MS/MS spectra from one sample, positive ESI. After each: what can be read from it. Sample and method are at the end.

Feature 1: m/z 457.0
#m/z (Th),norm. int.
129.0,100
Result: Likely inorganic or metal-containing ion. Estimated probability 0.80. It comes off at 5.5 min.

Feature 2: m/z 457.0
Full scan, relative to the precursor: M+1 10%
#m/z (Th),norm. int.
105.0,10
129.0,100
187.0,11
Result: Likely inorganic or metal-containing ion. Estimated probability 0.80. It comes off at 5.5 min.

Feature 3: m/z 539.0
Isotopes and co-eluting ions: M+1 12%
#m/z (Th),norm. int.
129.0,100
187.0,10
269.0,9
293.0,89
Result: Likely inorganic or metal-containing ion. Estimated probability 0.80. It comes off at 5.6 min.

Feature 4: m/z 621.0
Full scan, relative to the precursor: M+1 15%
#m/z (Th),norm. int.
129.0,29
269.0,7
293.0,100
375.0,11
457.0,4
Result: Likely inorganic or metal-containing ion. Estimated probability 0.80. It comes off at 5.6 min.

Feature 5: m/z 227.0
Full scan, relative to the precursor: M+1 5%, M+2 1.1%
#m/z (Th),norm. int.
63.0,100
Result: Likely inorganic or metal-containing ion. This scan alone may not settle the call. Estimated probability 0.78. It comes off at 5.6 min.

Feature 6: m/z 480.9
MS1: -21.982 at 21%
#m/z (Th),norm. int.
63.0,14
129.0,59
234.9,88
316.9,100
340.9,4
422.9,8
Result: Likely inorganic or metal-containing ion. Estimated probability 0.80. It comes off at 5.6 min.

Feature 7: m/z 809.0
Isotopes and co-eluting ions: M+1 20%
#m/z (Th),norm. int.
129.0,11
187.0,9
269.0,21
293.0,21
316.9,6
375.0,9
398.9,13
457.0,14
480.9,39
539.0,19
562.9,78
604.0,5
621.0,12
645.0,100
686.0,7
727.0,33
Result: Probably not a sample metabolite as such: salt cluster ion, C16H26O22SNa9+. Estimated probability 0.53. It comes off at 5.6 min.

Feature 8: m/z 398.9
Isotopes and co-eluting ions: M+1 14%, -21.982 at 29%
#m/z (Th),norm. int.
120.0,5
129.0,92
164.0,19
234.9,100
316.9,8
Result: Likely inorganic or metal-containing ion. Estimated probability 0.80. It comes off at 5.6 min.

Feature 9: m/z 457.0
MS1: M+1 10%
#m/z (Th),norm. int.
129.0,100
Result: Likely inorganic or metal-containing ion. Estimated probability 0.80. It comes off at 5.6 min.

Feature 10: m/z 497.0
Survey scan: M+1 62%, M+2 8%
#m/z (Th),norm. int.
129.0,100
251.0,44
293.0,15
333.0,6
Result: Likely inorganic or metal-containing ion. Estimated probability 0.80. It comes off at 5.6 min.

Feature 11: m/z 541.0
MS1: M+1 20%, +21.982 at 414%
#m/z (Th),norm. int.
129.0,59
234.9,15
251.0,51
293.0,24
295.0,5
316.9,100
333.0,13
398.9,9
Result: Likely inorganic or metal-containing ion. Estimated probability 0.80. It comes off at 5.6 min.

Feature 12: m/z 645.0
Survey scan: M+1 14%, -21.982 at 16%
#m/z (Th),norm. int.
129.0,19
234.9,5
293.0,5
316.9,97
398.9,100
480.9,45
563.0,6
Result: Likely inorganic or metal-containing ion. Estimated probability 0.80. It comes off at 5.6 min.

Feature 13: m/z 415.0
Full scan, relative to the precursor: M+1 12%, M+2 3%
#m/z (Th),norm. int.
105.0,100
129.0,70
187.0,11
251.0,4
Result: Likely inorganic or metal-containing ion. This scan alone may not settle the call. Estimated probability 0.78. It comes off at 5.6 min.

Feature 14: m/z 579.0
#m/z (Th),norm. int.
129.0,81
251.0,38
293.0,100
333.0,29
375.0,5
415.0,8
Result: Likely inorganic or metal-containing ion. Estimated probability 0.80. It comes off at 5.6 min.

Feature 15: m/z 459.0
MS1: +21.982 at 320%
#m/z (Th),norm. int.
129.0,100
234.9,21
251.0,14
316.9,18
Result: Likely inorganic or metal-containing ion. Estimated probability 0.80. It comes off at 5.6 min.

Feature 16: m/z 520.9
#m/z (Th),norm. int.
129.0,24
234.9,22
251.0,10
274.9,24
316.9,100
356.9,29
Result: Likely inorganic or metal-containing ion. Estimated probability 0.80. It comes off at 5.6 min.

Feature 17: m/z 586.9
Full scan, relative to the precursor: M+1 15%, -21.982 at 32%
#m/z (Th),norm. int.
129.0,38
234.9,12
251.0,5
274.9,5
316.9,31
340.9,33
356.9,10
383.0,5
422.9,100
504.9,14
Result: Likely inorganic or metal-containing ion. Estimated probability 0.80. It comes off at 5.6 min.

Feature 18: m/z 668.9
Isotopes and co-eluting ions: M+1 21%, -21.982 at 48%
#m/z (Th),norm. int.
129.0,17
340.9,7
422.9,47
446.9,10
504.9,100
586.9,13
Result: Likely inorganic or metal-containing ion. Estimated probability 0.80. It comes off at 5.6 min.

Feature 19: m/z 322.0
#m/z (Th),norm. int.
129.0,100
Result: Likely inorganic or metal-containing ion. This scan alone may not settle the call. Estimated probability 0.77. It comes off at 5.6 min.

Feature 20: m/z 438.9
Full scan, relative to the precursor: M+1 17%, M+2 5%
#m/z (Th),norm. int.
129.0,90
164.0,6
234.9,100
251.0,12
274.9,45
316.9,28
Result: Likely inorganic or metal-containing ion. Estimated probability 0.80. It comes off at 5.6 min.

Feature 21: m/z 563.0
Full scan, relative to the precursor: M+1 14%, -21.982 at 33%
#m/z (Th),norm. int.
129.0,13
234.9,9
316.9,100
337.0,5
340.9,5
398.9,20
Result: Likely inorganic or metal-containing ion. Estimated probability 0.80. It comes off at 5.6 min.

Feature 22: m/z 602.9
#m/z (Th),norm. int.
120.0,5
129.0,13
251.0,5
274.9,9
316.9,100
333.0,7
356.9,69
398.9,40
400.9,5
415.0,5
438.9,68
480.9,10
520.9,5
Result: Likely inorganic or metal-containing ion. Estimated probability 0.80. It comes off at 5.6 min.

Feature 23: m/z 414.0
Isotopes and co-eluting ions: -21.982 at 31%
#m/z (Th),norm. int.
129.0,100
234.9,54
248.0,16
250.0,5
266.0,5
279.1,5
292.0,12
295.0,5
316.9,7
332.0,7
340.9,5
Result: Likely inorganic or metal-containing ion. This scan alone may not settle the call. Estimated probability 0.75. It comes off at 5.7 min.

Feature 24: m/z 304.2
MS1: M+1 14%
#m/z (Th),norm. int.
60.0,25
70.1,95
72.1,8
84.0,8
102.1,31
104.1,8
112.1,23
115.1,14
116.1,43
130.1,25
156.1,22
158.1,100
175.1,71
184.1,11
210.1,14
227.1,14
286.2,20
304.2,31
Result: Best ion formula, uncertain: C14H26NO6+. The call may need more than this one scan. Estimated probability 0.75. It comes off at 6.2 min.

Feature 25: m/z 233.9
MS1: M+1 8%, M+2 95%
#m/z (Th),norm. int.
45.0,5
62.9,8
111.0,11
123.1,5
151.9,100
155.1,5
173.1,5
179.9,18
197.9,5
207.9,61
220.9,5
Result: Likely inorganic or metal-containing ion. Estimated probability 0.80. It comes off at 6.4 min.

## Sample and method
Species: Homo sapiens
Mass spectrometer: ABI Sciex 6600 TripleTOF
Genotype: wild type
Strain: MCF-7
Material: breast cancer cells
Run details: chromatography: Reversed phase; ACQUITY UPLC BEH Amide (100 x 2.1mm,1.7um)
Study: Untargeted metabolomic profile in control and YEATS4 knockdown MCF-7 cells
